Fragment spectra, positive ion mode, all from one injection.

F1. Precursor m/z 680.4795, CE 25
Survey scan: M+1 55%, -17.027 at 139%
  {95.1116, 5}
  {142.8254, 5}
  {184.0734, 16} C5H15NO4P+
  {230.0708, 7}
  {238.8527, 6}
  {247.0189, 5}
  {249.2917, 5}
  {301.2291, 5}
  {439.2012, 11}
  {495.2653, 84} C30H40O4P+ (C12H27N lost)
  {551.3276, 100} C34H48O4P+ (C8H19N lost)
  {607.3903, 85} C38H56O4P+ (C4H11N lost)
  {661.8107, 5}
  {663.4528, 49} C42H64O4P+ (NH3 lost)
Interpretation: Likely Tris(2,4-di-tert-butylphenyl)phosphate, CC(C)(C)c1ccc(OP(=O)(Oc2ccc(C(C)(C)C)cc2C(C)(C)C)Oc2ccc(C(C)(C)C)cc2C(C)(C)C)c(C(C)(C)C)c1 or a close isomer (C42H63O4P, [M+NH4]+). Class: Organic phosphoric acids and derivatives. It comes off at 21.1 min.
Ranked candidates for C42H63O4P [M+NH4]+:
- Tris(2,4-di-tert-butylphenyl)phosphate, CC(C)(C)c1ccc(OP(=O)(Oc2ccc(C(C)(C)C)cc2C(C)(C)C)Oc2ccc(C(C)(C)C)cc2C(C)(C)C)c(C(C)(C)C)c1 0.36
- tris(3,5-ditert-butylphenyl) phosphate, CC(C)(C)c1cc(OP(=O)(Oc2cc(C(C)(C)C)cc(C(C)(C)C)c2)Oc2cc(C(C)(C)C)cc(C(C)(C)C)c2)cc(C(C)(C)C)c1 0.04
- none of these 0.60

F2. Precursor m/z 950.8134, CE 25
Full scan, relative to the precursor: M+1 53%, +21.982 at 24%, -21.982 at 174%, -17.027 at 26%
  {81.0702, 94} C6H9+
  {83.0857, 27} C6H11+
  {91.0544, 26} C7H7+
  {93.0701, 37} C7H9+
  {95.0859, 90} C7H11+
  {97.1011, 29} C7H13+
  {107.0856, 28} C8H11+
  {109.1010, 54} C8H13+
  {121.1015, 52} C9H13+
  {133.1013, 28} C10H13+
  {135.1169, 32} C10H15+
  {301.2088, 40}
  {339.2872, 35}
  {577.5203, 25} C37H69O4+
  {601.5138, 54}
  {603.5331, 100} C39H71O4+
  {605.5530, 90} C39H73O4+
  {647.6357, 25} C43H83O3+
  {649.5265, 29} C39H71NO6+•
  {651.5320, 99}
  {653.5460, 61}
  {670.4813, 25}
Interpretation: Ion formula probably C61H108NO6+. Class: Glycerolipids. It comes off at 21.1 min.

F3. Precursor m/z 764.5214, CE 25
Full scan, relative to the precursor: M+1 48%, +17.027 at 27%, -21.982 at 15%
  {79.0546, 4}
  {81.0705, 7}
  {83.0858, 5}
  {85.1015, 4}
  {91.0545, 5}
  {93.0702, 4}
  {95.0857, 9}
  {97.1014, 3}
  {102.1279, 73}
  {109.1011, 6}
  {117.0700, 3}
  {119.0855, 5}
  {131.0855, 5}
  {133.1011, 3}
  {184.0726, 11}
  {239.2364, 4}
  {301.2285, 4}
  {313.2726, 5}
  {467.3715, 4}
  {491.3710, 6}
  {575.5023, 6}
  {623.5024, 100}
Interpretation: Ion formula C43H75NO8P+; adduct and structure open. It comes off at 21.1 min.

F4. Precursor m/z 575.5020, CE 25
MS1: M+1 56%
  {79.0545, 3} C6H7+
  {81.0702, 20} C6H9+
  {83.0858, 8} C6H11+
  {85.1018, 8} C6H13+
  {91.0549, 2} C7H7+
  {93.0705, 3} C7H9+
  {95.0858, 22} C7H11+
  {97.1017, 6} C7H13+
  {107.0855, 3} C8H11+
  {109.1010, 12} C8H13+
  {111.1165, 2} C8H15+
  {121.1012, 5} C9H13+
  {123.1171, 7} C9H15+
  {133.1015, 3} C10H13+
  {135.1169, 3} C10H15+
  {137.1321, 4} C10H17+
  {151.1489, 2} C11H19+
  {163.1492, 3} C12H19+
  {239.2372, 6} C16H31O+
  {263.2367, 7} C18H31O+
  {301.2250, 3}
  {575.5017, 100} C37H67O4+ (precursor)
Interpretation: Ion formula C37H67O4+; adduct and structure open. Class: Glycerolipids. This scan alone may not settle the call. It comes off at 21.2 min.

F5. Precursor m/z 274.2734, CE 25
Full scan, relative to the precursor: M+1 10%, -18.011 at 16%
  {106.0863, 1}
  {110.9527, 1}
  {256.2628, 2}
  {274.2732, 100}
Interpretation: Ion formula C16H36NO2+; adduct and structure open. It comes off at 21.2 min.

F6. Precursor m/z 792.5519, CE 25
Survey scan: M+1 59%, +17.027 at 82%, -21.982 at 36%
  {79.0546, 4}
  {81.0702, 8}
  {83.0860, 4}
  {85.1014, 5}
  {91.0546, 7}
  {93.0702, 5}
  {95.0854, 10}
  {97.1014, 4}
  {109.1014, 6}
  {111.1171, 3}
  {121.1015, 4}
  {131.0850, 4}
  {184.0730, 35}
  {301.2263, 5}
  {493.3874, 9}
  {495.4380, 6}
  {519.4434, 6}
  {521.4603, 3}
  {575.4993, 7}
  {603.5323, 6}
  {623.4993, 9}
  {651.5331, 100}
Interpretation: Ion formula C45H79NO8P+; adduct and structure open. It comes off at 21.2 min.

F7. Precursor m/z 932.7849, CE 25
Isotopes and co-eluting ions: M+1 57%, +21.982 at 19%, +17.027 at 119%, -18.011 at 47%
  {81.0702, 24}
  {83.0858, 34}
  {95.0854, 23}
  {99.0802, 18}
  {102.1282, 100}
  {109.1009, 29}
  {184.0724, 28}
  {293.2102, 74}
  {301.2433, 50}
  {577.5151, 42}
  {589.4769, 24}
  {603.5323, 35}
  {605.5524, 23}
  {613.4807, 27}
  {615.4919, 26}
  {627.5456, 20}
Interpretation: By mass alone: 109.1009 C8H13+, 102.1282 C6H16N+, 95.0854 C7H11+, 83.0858 C6H11+, 81.0702 C6H9+. It comes off at 21.2 min.

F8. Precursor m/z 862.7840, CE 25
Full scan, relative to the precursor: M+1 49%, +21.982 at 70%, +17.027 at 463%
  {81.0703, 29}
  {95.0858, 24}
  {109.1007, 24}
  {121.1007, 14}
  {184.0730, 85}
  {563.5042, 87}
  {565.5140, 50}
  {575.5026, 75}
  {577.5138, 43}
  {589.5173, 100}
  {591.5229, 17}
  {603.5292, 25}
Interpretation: By mass alone: 121.1007 C9H13+, 109.1007 C8H13+, 95.0858 C7H11+, 81.0703 C6H9+. It comes off at 21.2 min.

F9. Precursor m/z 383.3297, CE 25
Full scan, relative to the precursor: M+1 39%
  {81.0699, 3} C6H9+
  {95.0855, 3} C7H11+
  {110.9410, 2}
  {157.1010, 2} C12H13+
  {247.2396, 1}
  {301.2388, 4}
  {383.3295, 100} C27H43O+ (precursor)
Interpretation: Ion formula probably C27H43O+. It comes off at 21.2 min.
Ranked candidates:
- 3,5-cholestadien-7-one, CC(C)CCCC(C)C1CCC2C3C(=O)C=C4C=CCCC4(C)C3CCC12C as [M+H]+ 0.42
- CC(C)CCCC(C)C1CCC2C3C(C=O)=C4C=CCCC4(C)C3CCC12C as [M+H]+ 0.10
- 7-Oxocholesterol, CC(C)CCCC(C)C1CCC2C3C(=O)C=C4CC(O)CCC4(C)C3CCC12C as [M+H-H2O]+ 0.05
- none of these 0.43

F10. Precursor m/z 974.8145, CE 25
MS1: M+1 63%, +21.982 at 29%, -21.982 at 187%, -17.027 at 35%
  {76.0535, 19}
  {88.1125, 69}
  {102.1278, 100}
  {141.9973, 17}
  {240.0203, 18}
  {301.2165, 40} C20H29O2+
  {431.1858, 20}
  {525.5587, 20}
  {945.9454, 20}
Interpretation: Ion formula probably C63H108NO6+. It comes off at 21.2 min.

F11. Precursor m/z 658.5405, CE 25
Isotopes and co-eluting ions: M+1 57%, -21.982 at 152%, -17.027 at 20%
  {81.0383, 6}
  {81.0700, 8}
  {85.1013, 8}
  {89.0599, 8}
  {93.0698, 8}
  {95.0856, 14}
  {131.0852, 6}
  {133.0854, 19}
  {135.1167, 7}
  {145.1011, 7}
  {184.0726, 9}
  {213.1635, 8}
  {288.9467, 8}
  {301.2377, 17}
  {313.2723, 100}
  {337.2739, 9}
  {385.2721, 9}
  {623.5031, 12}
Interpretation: Ion formula C41H72NO5+; adduct and structure open. It comes off at 21.2 min.

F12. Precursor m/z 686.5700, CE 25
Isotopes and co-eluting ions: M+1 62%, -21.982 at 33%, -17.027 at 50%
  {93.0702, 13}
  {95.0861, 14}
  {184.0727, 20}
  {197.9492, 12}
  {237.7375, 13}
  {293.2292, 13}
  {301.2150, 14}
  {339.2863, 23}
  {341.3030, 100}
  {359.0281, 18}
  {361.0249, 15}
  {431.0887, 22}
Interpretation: Ion formula probably C43H76NO5+. This scan alone may not settle the call. It comes off at 21.2 min.

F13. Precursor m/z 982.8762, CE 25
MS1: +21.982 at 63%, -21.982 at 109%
  {88.1126, 22}
  {102.1276, 100}
  {128.1622, 13}
  {128.9727, 13}
  {144.9008, 15}
  {258.9031, 14}
  {301.2172, 43} C20H29O2+
  {407.4732, 15}
Interpretation: Ion formula probably C63H116NO6+. Class: Glycerolipids. It comes off at 21.2 min.

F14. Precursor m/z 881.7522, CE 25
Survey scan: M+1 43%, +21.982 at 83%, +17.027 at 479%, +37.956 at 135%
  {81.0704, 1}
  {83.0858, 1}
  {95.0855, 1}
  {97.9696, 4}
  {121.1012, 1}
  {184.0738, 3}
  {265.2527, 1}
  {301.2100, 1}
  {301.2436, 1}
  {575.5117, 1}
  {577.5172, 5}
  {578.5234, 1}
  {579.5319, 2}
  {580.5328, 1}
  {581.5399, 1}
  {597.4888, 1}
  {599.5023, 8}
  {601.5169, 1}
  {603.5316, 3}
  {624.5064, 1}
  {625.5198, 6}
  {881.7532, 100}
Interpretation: By mass alone: 121.1012 C9H13+, 95.0855 C7H11+, 83.0858 C6H11+, 81.0704 C6H9+. It comes off at 21.2 min.

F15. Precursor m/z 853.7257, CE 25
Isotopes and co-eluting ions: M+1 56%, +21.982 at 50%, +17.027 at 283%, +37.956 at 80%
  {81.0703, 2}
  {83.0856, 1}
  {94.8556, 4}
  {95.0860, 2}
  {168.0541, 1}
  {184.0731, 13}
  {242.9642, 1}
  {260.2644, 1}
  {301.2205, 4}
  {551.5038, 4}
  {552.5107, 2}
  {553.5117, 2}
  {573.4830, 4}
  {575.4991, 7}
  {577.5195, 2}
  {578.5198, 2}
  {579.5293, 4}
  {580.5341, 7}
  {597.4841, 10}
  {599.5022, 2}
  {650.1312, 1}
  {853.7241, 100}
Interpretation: By mass alone: 95.0860 C7H11+, 83.0856 C6H11+, 81.0703 C6H9+. It comes off at 21.2 min.

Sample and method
MS platform: Thermo Q Exactive Plus Orbitrap
Study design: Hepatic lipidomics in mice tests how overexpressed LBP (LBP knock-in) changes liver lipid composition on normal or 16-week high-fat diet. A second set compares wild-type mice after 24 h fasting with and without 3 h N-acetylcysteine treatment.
Method: positive mode, reversed phase C18
Run type: pooled QC
Sample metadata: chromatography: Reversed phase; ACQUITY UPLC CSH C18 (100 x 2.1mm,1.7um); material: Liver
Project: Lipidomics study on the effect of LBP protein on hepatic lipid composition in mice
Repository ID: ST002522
